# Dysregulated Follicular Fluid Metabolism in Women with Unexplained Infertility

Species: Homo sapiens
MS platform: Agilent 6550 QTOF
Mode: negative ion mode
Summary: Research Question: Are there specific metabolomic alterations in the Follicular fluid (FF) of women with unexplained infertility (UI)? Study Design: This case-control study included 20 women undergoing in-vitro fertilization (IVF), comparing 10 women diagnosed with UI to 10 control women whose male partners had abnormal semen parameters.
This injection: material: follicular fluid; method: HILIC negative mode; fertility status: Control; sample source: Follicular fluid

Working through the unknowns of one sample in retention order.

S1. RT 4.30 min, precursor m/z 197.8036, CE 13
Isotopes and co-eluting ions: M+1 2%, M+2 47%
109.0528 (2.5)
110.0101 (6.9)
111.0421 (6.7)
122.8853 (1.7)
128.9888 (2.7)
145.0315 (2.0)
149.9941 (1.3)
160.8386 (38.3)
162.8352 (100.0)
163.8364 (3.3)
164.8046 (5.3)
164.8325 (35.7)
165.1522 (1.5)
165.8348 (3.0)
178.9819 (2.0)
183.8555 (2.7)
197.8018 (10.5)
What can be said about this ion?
Likely inorganic or metal-containing ion. Confidence 0.80.

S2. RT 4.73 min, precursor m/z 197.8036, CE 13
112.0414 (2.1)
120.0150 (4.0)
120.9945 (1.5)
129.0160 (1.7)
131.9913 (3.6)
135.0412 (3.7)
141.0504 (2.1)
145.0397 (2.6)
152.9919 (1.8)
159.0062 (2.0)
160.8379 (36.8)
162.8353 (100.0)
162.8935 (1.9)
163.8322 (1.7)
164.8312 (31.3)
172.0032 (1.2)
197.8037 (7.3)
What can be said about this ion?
Likely inorganic or metal-containing ion. Confidence 0.80.

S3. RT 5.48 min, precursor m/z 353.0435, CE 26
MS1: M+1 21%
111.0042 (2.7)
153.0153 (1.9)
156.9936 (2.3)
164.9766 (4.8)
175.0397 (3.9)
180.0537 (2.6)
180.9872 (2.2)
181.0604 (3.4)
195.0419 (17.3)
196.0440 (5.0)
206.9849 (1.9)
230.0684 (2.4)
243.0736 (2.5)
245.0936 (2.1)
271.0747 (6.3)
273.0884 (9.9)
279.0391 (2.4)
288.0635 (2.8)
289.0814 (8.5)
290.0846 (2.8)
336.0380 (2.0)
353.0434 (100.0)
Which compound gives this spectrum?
Neutral losses: SO3 to 273.0884. Formula: undetermined. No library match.
